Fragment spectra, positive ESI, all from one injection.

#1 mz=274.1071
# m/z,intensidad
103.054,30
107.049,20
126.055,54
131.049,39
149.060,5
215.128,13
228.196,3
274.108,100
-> Composition C15H16NO4+; not identified further. This scan alone may not settle the call. Observed at 2.5 min.
Annotated peaks: 274.108: precursor; 149.060: C9H9O2+; 131.049: C9H7O+; 126.055: C6H8NO2+; 107.049: C7H7O+; 103.054: C8H7+
Chance of each structure for C15H15NO4 [M+H]+: Cc1cc(O)cc(=O)n1C(Cc1ccccc1)C(=O)O 0.17; Cc1c(O)c(=O)ccn1C(Cc1ccccc1)C(=O)O 0.14; something else 0.69

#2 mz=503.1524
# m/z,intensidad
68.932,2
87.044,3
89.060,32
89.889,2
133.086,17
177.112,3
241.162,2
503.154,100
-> Low-mass fragments fit 133.086 C6H13O3+, 89.060 C4H9O2+, 87.044 C4H7O2+. Possible markers: 133.086 (polyethylene glycol unit), 89.060 (polyethylene glycol unit). Observed at 2.8 min.

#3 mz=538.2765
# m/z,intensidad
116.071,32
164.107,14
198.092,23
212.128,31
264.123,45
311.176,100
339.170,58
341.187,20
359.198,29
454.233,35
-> Likely formula C26H39N3O9 ([M+H]+, ion C26H40N3O9+). This scan alone may not settle the call. Observed at 2.6 min.
Annotated peaks: 454.233: C25H32N3O5+ (CH8O4 lost); 359.198: C20H27N2O4+; 341.187: C20H25N2O3+; 311.176: C19H23N2O2+; 264.123: C14H18NO4+; 212.128: C11H18NO3+; 198.092: C13H12NO+; 164.107: C10H14NO+; 116.071: C5H10NO2+

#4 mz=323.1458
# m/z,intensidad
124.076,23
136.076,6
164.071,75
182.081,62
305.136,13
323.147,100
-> Composition C15H24NaO6+; not identified further. This scan alone may not settle the call. Much of the strong signal is not assigned to this ion. Observed at 2.6 min.

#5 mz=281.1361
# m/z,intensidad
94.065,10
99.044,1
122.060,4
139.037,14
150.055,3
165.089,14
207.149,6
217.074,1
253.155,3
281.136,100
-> Likely formula C13H22O5 ([M+Na]+, ion C13H22NaO5+). This scan alone may not settle the call. Observed at 2.6 min.
Annotated peaks: 281.136: precursor; 165.089: C8H14NaO2+; 139.037: C5H8NaO3+; 99.044: C5H7O2+

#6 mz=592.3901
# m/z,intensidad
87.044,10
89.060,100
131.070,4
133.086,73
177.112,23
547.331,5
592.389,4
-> Likely formula C26H54O13 ([M+NH4]+, ion C26H58NO13+). Observed at 2.7 min.
Annotated peaks: 592.389: precursor; 177.112: C8H17O4+; 133.086: C6H13O3+; 131.070: C6H11O3+; 89.060: C4H9O2+; 87.044: C4H7O2+
Chance of each structure for C26H54O13 [M+NH4]+: CCOCCOCCOCCOCCOCCOCCOCCOCCOCCOCCOCCOCCO 0.43; OCCOCCOCCOCCOCCOCCCCOCCOCCOCCOCCOCCOCCO 0.05; something else 0.52

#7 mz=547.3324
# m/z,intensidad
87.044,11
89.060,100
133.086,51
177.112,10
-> [M+H]+ of C24H50O13; best candidate, uncertain: dodecaethylene glycol, OCCOCCOCCOCCOCCOCCOCCOCCOCCOCCOCCOCCO. Class: Organooxygen compounds. Observed at 2.7 min.
Annotated peaks: 177.112: C8H17O4+; 133.086: C6H13O3+; 89.060: C4H9O2+; 87.044: C4H7O2+
Chance of each structure for C24H50O13 [M+H]+: dodecaethylene glycol, OCCOCCOCCOCCOCCOCCOCCOCCOCCOCCOCCOCCO 0.60; something else 0.40

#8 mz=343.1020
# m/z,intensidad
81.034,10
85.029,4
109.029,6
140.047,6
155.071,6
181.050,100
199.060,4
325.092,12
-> Tentatively COc1cc(C(=O)OCC2OC(O)C(O)C(O)C2O)cc(OC)c1O or a related isomer (C15H20O10, [M+H-H2O]+). Observed at 2.6 min.
Annotated peaks: 325.092: C15H17O8+ (H2O lost); 199.060: C9H11O5+; 181.050: C9H9O4+; 155.071: C8H11O3+; 109.029: C6H5O2+; 85.029: C4H5O2+; 81.034: C5H5O+
Chance of each structure for C15H20O10 [M+H-H2O]+: COc1cc(C(=O)OCC2OC(O)C(O)C(O)C2O)cc(OC)c1O 0.59; Benzoic acid + 1O, 2MeO, O-Hex, COc1cc(C(=O)OC2OC(CO)C(O)C(O)C2O)cc(OC)c1O 0.05; something else 0.36

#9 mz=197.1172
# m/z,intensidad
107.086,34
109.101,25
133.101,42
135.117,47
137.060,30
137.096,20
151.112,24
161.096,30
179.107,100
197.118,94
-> Likely Loliolide, CC1(C)CC(O)CC2(C)OC(=O)C=C12 (C11H16O3, [M+H]+). Observed at 2.7 min.
Annotated peaks: 197.118: precursor; 179.107: C11H15O2+ (H2O lost); 161.096: C11H13O+ (2 H2O lost); 151.112: C10H15O+ (CH2O2 lost); 137.096: C9H13O+ (C2H4O2 lost); 137.060: C8H9O2+ (C3H8O lost); 135.117: C10H15+ (CH2O3 lost); 133.101: C10H13+ (CH2O2 + H2O lost); 109.101: C8H13+ (C3H4O3 lost); 107.086: C8H11+ (C3H6O3 lost)
Chance of each structure for C11H16O3 [M+H]+: Loliolide, CC1(C)CC(O)CC2(C)OC(=O)C=C12 0.82; something else 0.18

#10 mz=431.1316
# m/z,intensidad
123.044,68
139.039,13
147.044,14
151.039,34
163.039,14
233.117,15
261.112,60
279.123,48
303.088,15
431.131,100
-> Ion formula probably C20H24NaO9+. Observed at 2.5 min.
Annotated peaks: 431.131: precursor; 279.123: C15H19O5+; 261.112: C15H17O4+; 233.117: C14H17O3+; 163.039: C9H7O3+; 151.039: C8H7O3+; 147.044: C9H7O2+; 139.039: C7H7O3+; 123.044: C7H7O2+

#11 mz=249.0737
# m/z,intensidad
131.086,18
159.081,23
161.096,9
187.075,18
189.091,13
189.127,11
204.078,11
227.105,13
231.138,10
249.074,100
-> Ion formula probably C11H14NaO5+. This ion alone may not settle the call. Observed at 2.5 min.

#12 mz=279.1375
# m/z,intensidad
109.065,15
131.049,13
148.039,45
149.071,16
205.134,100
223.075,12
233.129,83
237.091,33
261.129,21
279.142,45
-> Ion formula probably C19H19O2+. This scan alone may not settle the call. Observed at 2.7 min.

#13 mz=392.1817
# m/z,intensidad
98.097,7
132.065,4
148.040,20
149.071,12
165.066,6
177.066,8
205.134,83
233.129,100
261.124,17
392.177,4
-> Ion formula probably C19H26N3O6+. Observed at 2.6 min.
Annotated peaks: 261.124: C14H17N2O3+; 233.129: C13H17N2O2+; 205.134: C12H17N2O+; 177.066: C9H9N2O2+; 165.066: C8H9N2O2+; 149.071: C8H9N2O+; 148.040: C8H6NO2+; 132.065: C5H10NO3+; 98.097: C6H12N+

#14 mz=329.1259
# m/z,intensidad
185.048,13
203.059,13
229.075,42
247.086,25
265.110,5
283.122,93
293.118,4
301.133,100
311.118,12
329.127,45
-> Likely metal adduct ion. Observed at 2.8 min.

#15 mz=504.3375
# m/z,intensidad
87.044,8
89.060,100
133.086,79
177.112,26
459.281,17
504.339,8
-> [M+NH4]+ of C22H46O11; best candidate, uncertain: CCOCCOCCOCCOCCOCCOCCOCCOCCOCCOCCO. Observed at 2.5 min.
Annotated peaks: 504.339: precursor; 459.281: C20H43O11+ (C2H7N lost); 177.112: C8H17O4+; 133.086: C6H13O3+; 89.060: C4H9O2+; 87.044: C4H7O2+
Chance of each structure for C22H46O11 [M+NH4]+: CCOCCOCCOCCOCCOCCOCCOCCOCCOCCOCCO 0.64; OCCOCCOCCOCCOCCCCOCCOCCOCCOCCOCCO 0.03; something else 0.33

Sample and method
Source: Homo sapiens
Instrument: Q Exactive
Study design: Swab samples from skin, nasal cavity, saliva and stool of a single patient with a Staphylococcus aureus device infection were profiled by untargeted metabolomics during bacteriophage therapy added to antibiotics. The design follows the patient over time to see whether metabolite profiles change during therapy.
Sample metadata: clinical group: Staphylococcus aureus device infection; time: day 33; extract: ethanol-water (9:1); treatment: bacteriophage therapy with antibiotics; material: feces swab; method: C18 reverse phase, positive ESI, Q Exactive
Data set: Bacteriophage
